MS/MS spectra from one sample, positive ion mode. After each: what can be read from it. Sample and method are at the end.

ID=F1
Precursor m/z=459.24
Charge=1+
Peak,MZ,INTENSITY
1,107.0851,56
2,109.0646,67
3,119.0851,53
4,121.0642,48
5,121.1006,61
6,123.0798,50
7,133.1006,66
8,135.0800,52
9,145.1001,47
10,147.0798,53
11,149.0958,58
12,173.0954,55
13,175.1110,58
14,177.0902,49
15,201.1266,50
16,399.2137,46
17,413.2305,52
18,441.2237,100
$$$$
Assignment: Fragments with one fitting formula: 149.0958 C10H13O+, 145.1001 C11H13+, 135.0800 C9H11O+, 133.1006 C10H13+, 123.0798 C8H11O+, 121.1006 C9H13+, 121.0642 C8H9O+, 119.0851 C9H11+, 109.0646 C7H9O+, 107.0851 C8H11+. No formula scored well. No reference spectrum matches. RT 8.2 min.

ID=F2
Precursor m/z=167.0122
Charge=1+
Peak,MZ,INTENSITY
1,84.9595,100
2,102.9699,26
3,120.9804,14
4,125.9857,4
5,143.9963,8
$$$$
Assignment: Likely inorganic or metal-containing ion. Confidence 0.80. RT 8.2 min.

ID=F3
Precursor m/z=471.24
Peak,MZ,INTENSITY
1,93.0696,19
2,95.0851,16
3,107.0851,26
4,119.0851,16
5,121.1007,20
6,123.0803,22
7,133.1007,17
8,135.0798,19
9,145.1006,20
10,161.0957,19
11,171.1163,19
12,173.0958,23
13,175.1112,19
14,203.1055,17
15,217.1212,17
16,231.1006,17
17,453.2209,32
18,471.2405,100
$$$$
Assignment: Fragments with one fitting formula: 171.1163 C13H15+, 145.1006 C11H13+, 135.0798 C9H11O+, 133.1007 C10H13+, 123.0803 C8H11O+, 121.1007 C9H13+, 119.0851 C9H11+, 107.0851 C8H11+, 95.0851 C7H11+, 93.0696 C7H9+. No formula scored well. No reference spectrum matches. RT 8.2 min.

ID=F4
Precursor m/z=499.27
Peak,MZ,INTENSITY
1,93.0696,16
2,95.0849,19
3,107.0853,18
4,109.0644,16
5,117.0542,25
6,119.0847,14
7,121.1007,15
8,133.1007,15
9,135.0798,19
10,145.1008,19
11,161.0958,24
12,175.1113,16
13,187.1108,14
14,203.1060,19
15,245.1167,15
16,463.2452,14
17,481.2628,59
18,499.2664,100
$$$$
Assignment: Fragments with one fitting formula: 145.1008 C11H13+, 135.0798 C9H11O+, 133.1007 C10H13+, 121.1007 C9H13+, 119.0847 C9H11+, 117.0542 C5H9O3+, 109.0644 C7H9O+, 107.0853 C8H11+, 95.0849 C7H11+, 93.0696 C7H9+. No formula scored well. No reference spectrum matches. RT 8.3 min.

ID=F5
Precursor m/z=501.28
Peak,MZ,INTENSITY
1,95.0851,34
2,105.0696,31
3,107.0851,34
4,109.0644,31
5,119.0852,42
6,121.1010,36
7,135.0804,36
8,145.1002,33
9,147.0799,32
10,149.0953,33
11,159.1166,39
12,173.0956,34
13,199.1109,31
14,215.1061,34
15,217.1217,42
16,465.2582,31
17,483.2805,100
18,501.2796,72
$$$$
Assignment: Fragments with one fitting formula: 159.1166 C12H15+, 149.0953 C10H13O+, 145.1002 C11H13+, 135.0804 C9H11O+, 121.1010 C9H13+, 119.0852 C9H11+, 109.0644 C7H9O+, 107.0851 C8H11+, 105.0696 C8H9+, 95.0851 C7H11+. No formula scored well. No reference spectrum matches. RT 8.3 min.

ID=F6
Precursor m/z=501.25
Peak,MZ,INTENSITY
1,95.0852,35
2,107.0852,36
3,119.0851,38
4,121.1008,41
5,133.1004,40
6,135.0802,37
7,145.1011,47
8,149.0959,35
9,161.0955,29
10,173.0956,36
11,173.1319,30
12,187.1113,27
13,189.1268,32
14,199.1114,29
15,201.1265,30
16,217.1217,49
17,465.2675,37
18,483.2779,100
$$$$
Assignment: Fragments with one fitting formula: 173.1319 C13H17+, 149.0959 C10H13O+, 145.1011 C11H13+, 135.0802 C9H11O+, 133.1004 C10H13+, 121.1008 C9H13+, 119.0851 C9H11+, 107.0852 C8H11+, 95.0852 C7H11+. No formula scored well. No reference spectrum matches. RT 8.3 min.

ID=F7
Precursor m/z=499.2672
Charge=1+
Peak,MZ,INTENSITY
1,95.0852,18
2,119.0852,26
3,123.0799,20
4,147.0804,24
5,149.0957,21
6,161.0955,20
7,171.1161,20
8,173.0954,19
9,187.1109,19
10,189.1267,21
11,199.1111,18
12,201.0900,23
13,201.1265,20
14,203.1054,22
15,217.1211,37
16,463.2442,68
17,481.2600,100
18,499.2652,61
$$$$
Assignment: Fragments with one fitting formula: 171.1161 C13H15+, 149.0957 C10H13O+, 123.0799 C8H11O+, 119.0852 C9H11+, 95.0852 C7H11+. No formula scored well. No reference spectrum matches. RT 8.4 min.

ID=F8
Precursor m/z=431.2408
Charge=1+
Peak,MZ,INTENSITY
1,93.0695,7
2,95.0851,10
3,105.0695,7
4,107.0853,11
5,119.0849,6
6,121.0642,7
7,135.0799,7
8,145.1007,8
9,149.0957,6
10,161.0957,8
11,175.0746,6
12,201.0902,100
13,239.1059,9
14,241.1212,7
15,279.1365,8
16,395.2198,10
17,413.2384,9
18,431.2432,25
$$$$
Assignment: Fragments with one fitting formula: 149.0957 C10H13O+, 145.1007 C11H13+, 135.0799 C9H11O+, 121.0642 C8H9O+, 119.0849 C9H11+, 107.0853 C8H11+, 105.0695 C8H9+, 95.0851 C7H11+, 93.0695 C7H9+. No formula scored well. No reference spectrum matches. RT 8.4 min.

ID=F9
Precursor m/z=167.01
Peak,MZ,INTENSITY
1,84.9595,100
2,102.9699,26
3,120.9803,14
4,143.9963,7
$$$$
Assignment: Probably not a sample metabolite as such: calcium adduct ion, CaC3H8N2O2Na+. Confidence 0.86. RT 8.4 min.

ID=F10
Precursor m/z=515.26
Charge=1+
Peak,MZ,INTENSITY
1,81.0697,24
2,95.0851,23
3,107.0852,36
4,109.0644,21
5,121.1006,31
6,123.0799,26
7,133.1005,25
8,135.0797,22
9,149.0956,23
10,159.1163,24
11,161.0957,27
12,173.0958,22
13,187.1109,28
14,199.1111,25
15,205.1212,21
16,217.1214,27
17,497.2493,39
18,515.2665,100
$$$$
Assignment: Fragments with one fitting formula: 159.1163 C12H15+, 149.0956 C10H13O+, 135.0797 C9H11O+, 133.1005 C10H13+, 123.0799 C8H11O+, 121.1006 C9H13+, 109.0644 C7H9O+, 107.0852 C8H11+, 95.0851 C7H11+, 81.0697 C6H9+. No formula scored well. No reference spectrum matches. RT 8.5 min.

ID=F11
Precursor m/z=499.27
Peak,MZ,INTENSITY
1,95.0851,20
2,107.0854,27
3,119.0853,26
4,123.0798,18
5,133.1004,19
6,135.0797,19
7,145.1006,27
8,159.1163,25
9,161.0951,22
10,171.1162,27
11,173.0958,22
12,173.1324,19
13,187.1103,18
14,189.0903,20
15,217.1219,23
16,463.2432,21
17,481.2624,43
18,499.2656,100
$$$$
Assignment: Fragments with one fitting formula: 173.1324 C13H17+, 171.1162 C13H15+, 159.1163 C12H15+, 145.1006 C11H13+, 135.0797 C9H11O+, 133.1004 C10H13+, 123.0798 C8H11O+, 119.0853 C9H11+, 107.0854 C8H11+, 95.0851 C7H11+. No formula scored well. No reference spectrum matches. RT 8.5 min.

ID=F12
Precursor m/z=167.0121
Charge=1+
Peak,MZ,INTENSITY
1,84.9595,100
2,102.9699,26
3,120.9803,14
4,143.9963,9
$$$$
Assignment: Likely inorganic or metal-containing ion. Confidence 0.80. RT 8.5 min.

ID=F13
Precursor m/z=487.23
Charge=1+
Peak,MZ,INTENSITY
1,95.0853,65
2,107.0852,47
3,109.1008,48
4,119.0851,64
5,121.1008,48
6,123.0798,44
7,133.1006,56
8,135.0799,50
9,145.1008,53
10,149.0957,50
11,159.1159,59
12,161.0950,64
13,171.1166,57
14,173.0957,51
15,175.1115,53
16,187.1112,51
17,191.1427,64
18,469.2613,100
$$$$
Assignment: Fragments with one fitting formula: 171.1166 C13H15+, 159.1159 C12H15+, 149.0957 C10H13O+, 145.1008 C11H13+, 135.0799 C9H11O+, 133.1006 C10H13+, 123.0798 C8H11O+, 121.1008 C9H13+, 119.0851 C9H11+, 109.1008 C8H13+, 107.0852 C8H11+, 95.0853 C7H11+. No formula scored well. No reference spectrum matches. RT 8.5 min.

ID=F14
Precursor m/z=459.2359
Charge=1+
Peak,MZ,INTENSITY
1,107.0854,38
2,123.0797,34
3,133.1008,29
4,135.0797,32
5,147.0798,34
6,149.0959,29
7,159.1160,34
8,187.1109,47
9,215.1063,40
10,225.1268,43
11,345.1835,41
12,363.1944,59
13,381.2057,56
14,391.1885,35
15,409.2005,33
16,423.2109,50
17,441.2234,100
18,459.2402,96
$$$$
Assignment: Fragments with one fitting formula: 159.1160 C12H15+, 149.0959 C10H13O+, 135.0797 C9H11O+, 133.1008 C10H13+, 123.0797 C8H11O+, 107.0854 C8H11+. No formula scored well. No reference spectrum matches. RT 8.6 min.

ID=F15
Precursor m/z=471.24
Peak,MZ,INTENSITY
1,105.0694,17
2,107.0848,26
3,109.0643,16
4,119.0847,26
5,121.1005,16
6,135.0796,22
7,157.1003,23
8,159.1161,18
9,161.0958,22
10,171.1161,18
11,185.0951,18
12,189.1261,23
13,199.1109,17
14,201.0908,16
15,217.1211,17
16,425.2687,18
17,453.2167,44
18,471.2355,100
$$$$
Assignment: Fragments with one fitting formula: 171.1161 C13H15+, 159.1161 C12H15+, 157.1003 C12H13+, 121.1005 C9H13+, 119.0847 C9H11+, 109.0643 C7H9O+, 107.0848 C8H11+, 105.0694 C8H9+. No formula scored well. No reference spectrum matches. RT 8.6 min.

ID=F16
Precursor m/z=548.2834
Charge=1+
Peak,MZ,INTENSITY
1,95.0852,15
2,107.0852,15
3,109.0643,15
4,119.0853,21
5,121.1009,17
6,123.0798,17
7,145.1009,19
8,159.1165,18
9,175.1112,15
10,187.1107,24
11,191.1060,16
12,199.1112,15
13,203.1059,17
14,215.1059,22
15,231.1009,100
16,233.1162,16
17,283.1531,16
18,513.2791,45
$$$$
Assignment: Fragments with one fitting formula: 159.1165 C12H15+, 145.1009 C11H13+, 123.0798 C8H11O+, 121.1009 C9H13+, 119.0853 C9H11+, 109.0643 C7H9O+, 107.0852 C8H11+, 95.0852 C7H11+. No formula scored well. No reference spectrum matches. RT 8.7 min.

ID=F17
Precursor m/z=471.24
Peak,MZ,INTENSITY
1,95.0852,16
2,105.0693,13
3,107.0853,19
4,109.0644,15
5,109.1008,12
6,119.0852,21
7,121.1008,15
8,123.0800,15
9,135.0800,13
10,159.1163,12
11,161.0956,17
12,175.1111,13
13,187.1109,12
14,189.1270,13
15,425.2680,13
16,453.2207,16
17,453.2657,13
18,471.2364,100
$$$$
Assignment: Fragments with one fitting formula: 159.1163 C12H15+, 135.0800 C9H11O+, 123.0800 C8H11O+, 121.1008 C9H13+, 119.0852 C9H11+, 109.1008 C8H13+, 109.0644 C7H9O+, 107.0853 C8H11+, 105.0693 C8H9+, 95.0852 C7H11+. No formula scored well. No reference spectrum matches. RT 8.7 min.

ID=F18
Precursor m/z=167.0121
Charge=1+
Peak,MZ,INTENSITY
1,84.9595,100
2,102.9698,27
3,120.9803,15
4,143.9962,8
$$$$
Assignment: Likely inorganic or metal-containing ion. Confidence 0.80. RT 8.7 min.

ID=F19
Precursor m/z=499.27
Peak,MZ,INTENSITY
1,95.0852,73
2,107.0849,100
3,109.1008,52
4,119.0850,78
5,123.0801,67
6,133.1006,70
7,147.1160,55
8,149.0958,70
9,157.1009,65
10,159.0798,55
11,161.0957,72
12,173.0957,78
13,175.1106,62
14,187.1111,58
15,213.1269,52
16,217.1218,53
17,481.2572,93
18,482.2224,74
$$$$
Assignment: Fragments with one fitting formula: 157.1009 C12H13+, 149.0958 C10H13O+, 147.1160 C11H15+, 133.1006 C10H13+, 123.0801 C8H11O+, 119.0850 C9H11+, 109.1008 C8H13+, 107.0849 C8H11+, 95.0852 C7H11+. No formula scored well. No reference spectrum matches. RT 8.7 min.

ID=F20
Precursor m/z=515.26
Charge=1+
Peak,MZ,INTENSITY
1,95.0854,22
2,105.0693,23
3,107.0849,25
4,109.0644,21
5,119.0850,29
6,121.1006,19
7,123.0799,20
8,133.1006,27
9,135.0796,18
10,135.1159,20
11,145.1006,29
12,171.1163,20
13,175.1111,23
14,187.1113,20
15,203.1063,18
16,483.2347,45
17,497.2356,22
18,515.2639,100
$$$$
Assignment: Fragments with one fitting formula: 171.1163 C13H15+, 145.1006 C11H13+, 135.1159 C10H15+, 133.1006 C10H13+, 123.0799 C8H11O+, 121.1006 C9H13+, 119.0850 C9H11+, 109.0644 C7H9O+, 107.0849 C8H11+, 105.0693 C8H9+, 95.0854 C7H11+. No formula scored well. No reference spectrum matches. RT 8.8 min.

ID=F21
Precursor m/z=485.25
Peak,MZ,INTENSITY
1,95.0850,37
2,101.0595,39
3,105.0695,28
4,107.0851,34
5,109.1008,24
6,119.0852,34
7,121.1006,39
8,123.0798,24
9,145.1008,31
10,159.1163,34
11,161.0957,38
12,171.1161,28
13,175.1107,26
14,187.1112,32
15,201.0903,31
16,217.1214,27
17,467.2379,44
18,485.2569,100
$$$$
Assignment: Fragments with one fitting formula: 171.1161 C13H15+, 159.1163 C12H15+, 145.1008 C11H13+, 123.0798 C8H11O+, 121.1006 C9H13+, 119.0852 C9H11+, 109.1008 C8H13+, 107.0851 C8H11+, 105.0695 C8H9+, 101.0595 C5H9O2+, 95.0850 C7H11+. No formula scored well. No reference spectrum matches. RT 8.8 min.

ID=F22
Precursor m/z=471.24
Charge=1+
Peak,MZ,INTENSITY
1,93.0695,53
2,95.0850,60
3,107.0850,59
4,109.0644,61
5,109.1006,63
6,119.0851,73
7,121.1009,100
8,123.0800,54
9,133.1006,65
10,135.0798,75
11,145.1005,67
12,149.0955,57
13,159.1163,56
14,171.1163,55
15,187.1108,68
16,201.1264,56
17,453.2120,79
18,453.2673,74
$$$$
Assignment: Fragments with one fitting formula: 171.1163 C13H15+, 159.1163 C12H15+, 149.0955 C10H13O+, 145.1005 C11H13+, 135.0798 C9H11O+, 133.1006 C10H13+, 123.0800 C8H11O+, 121.1009 C9H13+, 119.0851 C9H11+, 109.1006 C8H13+, 109.0644 C7H9O+, 107.0850 C8H11+, 95.0850 C7H11+, 93.0695 C7H9+. No formula scored well. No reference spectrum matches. RT 8.8 min.

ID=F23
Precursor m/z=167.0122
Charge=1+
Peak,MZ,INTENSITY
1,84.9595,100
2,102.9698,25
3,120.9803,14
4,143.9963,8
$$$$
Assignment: Likely inorganic or metal-containing ion. Confidence 0.80. RT 8.8 min.

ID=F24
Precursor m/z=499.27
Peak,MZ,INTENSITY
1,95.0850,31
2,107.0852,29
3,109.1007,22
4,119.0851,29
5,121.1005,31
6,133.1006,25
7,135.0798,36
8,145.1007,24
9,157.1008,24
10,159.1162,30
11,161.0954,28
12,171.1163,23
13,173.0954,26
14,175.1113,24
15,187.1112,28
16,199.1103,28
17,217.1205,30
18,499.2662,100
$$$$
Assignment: Fragments with one fitting formula: 171.1163 C13H15+, 159.1162 C12H15+, 157.1008 C12H13+, 145.1007 C11H13+, 135.0798 C9H11O+, 133.1006 C10H13+, 121.1005 C9H13+, 119.0851 C9H11+, 109.1007 C8H13+, 107.0852 C8H11+, 95.0850 C7H11+. No formula scored well. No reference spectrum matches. RT 8.8 min.

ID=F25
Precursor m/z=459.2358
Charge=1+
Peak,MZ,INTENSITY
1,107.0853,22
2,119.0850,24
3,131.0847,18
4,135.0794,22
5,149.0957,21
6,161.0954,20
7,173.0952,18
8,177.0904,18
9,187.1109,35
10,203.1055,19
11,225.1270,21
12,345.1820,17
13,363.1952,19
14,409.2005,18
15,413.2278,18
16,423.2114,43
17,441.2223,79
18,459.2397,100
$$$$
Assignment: Fragments with one fitting formula: 149.0957 C10H13O+, 131.0847 C10H11+, 119.0850 C9H11+, 107.0853 C8H11+. No formula scored well. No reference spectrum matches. RT 8.9 min.

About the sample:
Source given for the study: environmental samples
Acquired on: Q Exactive
Study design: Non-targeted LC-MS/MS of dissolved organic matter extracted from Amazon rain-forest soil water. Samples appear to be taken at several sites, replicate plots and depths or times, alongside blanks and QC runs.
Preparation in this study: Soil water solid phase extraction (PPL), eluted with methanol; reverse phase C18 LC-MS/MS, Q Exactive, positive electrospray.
Extract: solid phase extraction (PPL), methanol
Method: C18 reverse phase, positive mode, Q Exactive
Setting: Amazon rain-forest soil
Material: soil dissolved organic matter
Study: Soil DOM
MassIVE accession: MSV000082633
